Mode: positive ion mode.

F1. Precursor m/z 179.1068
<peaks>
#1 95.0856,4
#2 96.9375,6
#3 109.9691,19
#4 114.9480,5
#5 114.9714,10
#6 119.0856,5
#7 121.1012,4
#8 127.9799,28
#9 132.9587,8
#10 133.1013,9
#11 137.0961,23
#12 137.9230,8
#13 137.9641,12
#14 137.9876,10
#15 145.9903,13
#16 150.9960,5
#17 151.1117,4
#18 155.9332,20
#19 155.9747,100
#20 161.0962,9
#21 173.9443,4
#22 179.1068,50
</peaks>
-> Ion formula C11H15O2+; adduct and structure open. Some main peaks are unassigned, so the spectrum may be mixed. tR 14.3 min.

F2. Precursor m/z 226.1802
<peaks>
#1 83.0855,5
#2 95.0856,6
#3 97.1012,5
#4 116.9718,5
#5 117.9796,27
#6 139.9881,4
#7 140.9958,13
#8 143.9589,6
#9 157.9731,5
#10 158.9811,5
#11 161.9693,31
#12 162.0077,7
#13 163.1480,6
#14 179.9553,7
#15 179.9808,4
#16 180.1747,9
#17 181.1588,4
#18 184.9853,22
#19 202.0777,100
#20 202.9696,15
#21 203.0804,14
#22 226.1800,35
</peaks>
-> Ion formula C13H24NO2+; adduct and structure open. A better scan would help confirm this. Some main peaks are unassigned, so the spectrum may be mixed. tR 14.2 min.

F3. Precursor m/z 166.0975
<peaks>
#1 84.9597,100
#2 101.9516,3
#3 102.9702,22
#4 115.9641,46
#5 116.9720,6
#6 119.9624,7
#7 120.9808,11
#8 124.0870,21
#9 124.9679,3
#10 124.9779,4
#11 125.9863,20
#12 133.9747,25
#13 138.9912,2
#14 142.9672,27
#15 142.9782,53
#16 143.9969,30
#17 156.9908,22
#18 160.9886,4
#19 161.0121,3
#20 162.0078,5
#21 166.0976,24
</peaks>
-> Ion formula C8H12N3O+; adduct and structure open. A better scan would help confirm this. Some main peaks are unassigned, so the spectrum may be mixed. tR 14.2 min.

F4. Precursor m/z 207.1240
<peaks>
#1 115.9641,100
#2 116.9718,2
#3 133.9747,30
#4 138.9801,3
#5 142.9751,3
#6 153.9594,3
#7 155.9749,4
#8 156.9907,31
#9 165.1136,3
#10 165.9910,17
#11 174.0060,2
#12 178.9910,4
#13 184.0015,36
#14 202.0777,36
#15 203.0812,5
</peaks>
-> Tentative composition C10H15N4O+. Another ion of the same compound would help confirm this. Some main peaks are unassigned, so the spectrum may be mixed. tR 14.2 min.

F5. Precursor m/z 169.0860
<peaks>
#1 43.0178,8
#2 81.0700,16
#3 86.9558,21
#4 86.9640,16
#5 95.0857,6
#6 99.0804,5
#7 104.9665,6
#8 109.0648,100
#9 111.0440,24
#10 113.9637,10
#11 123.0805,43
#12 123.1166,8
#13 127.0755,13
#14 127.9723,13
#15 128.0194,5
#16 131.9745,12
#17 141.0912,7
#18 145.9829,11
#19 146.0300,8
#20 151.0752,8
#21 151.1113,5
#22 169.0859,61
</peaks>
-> Likely formula C9H12O3 ([M+H]+, ion C9H13O3+). tR 14.2 min.
Structure candidates for C9H12O3 [M+H]+, most likely first: 3-methyl-2-(3-oxobutyl)-2H-furan-5-one, CC(=O)CCC1OC(=O)C=C1C 0.26 | 3,5-dimethyl-5-(2-oxopropyl)furan-2-one, CC(=O)CC1(C)C=C(C)C(=O)O1 0.14 | CC(=O)CCC1=C(C)COC1=O (in silico) 0.05 | not listed 0.55
Annotated peaks: 169.0859 C9H13O3+ (precursor) | 151.0752 C9H11O2+ (loss of H2O) | 141.0912 C8H13O2+ (loss of CO) | 127.0755 C7H11O2+ (loss of C2H2O) | 123.0805 C8H11O+ (loss of CH2O2) | 111.0440 C6H7O2+ (loss of C3H6O) | 109.0648 C7H9O+ (loss of C2H4O2) | 99.0804 C6H11O+ (loss of C3H2O2) | 95.0857 C7H11+ (loss of C2H2O3) | 81.0700 C6H9+ (loss of C3H4O3) | 43.0178 C2H3O+ (loss of C7H10O2)

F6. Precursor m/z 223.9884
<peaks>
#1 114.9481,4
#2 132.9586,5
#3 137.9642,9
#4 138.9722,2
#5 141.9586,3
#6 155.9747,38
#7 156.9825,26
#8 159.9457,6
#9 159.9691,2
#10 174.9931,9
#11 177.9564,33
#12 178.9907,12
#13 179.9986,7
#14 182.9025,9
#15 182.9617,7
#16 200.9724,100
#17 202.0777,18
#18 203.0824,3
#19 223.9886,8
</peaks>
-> Reads as inorganic or metal-containing ion. tR 14.2 min.

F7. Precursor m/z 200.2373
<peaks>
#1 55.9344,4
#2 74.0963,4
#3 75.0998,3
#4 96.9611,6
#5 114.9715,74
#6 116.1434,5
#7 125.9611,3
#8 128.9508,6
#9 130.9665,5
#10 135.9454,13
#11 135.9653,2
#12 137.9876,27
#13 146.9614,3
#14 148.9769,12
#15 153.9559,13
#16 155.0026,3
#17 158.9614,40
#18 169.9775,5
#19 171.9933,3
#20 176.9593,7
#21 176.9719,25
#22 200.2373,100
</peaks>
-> Tentative composition C13H30N+. This spectrum alone may not be enough to confirm it. Some main peaks are unassigned, so the spectrum may be mixed. tR 14.3 min.

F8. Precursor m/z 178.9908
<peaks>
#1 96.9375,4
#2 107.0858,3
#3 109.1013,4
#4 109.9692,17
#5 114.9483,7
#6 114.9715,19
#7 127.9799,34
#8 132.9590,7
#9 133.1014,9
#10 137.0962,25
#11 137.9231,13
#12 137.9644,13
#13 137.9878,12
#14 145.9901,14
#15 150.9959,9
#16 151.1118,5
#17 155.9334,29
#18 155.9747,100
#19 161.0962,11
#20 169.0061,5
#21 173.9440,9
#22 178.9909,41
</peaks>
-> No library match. Formula: undetermined. tR 14.3 min.

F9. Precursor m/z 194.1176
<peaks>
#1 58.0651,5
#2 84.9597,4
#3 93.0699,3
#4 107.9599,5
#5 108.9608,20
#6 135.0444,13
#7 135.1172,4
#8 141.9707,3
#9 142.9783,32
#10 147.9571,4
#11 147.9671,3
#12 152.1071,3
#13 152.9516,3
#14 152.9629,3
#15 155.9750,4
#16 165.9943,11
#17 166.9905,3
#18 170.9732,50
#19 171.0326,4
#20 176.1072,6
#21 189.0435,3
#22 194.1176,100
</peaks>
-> Likely formula C11H15NO2 ([M+H]+, ion C11H16NO2+). tR 14.2 min.

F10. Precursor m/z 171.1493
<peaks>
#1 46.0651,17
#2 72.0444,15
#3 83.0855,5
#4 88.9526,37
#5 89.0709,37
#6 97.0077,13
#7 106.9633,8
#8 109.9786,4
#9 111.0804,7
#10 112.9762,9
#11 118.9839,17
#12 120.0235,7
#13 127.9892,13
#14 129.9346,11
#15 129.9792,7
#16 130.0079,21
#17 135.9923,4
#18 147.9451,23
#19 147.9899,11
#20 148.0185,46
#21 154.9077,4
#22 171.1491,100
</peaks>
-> Likely formula C9H18N2O ([M+H]+, ion C9H19N2O+). tR 14.2 min.

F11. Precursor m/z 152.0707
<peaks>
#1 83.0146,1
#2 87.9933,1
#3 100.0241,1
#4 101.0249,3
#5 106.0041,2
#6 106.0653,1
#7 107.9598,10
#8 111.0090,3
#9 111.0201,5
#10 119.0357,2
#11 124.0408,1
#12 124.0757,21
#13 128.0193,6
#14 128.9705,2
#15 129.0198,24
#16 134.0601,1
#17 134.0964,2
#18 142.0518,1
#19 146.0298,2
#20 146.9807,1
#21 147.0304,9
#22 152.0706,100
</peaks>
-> Tentative composition C8H10NO2+. tR 14.2 min.

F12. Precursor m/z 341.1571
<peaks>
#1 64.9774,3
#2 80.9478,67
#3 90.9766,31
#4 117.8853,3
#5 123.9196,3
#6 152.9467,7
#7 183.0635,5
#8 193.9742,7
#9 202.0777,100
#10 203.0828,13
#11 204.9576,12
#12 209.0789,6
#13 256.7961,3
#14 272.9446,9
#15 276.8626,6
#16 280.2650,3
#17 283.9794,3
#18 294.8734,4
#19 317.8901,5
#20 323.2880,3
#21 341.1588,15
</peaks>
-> Tentative composition C15H26NaO7+. A better scan would help confirm this. Some main peaks are unassigned, so the spectrum may be mixed. tR 14.2 min.

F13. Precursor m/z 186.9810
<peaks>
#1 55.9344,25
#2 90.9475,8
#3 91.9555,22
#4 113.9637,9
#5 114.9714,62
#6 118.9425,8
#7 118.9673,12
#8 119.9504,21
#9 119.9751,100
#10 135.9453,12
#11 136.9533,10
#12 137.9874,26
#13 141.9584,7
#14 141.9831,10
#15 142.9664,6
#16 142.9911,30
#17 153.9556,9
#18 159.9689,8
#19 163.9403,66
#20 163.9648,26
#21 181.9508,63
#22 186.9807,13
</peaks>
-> Reads as inorganic or metal-containing ion. tR 14.2 min.

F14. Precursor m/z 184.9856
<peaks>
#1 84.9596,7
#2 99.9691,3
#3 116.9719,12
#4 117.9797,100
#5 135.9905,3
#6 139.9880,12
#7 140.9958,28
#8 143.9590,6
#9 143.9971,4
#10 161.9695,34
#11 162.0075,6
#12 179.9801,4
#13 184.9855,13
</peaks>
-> Reads as inorganic or metal-containing ion. tR 14.2 min.

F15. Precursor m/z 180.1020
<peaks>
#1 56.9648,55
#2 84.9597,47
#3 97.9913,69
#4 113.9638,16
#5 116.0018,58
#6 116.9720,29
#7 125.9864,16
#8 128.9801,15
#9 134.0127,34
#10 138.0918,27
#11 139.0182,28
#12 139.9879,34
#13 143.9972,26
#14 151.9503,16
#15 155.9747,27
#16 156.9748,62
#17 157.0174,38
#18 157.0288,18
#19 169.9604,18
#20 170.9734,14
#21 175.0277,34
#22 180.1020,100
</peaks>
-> Likely formula C10H13NO2 ([M+H]+, ion C10H14NO2+). Some main peaks are unassigned, so the spectrum may be mixed. tR 14.2 min.

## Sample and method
Instrument: Orbitrap Exploris 480
Study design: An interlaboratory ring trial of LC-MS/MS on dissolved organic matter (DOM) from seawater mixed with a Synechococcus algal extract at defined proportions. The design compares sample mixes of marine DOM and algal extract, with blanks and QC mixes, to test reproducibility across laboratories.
This injection: method: Pos mode, MS2, Orbitrap Exploris 480, C18; run type: blank
Title: DOM Interlab Ring Trial LCMS - Lab 26
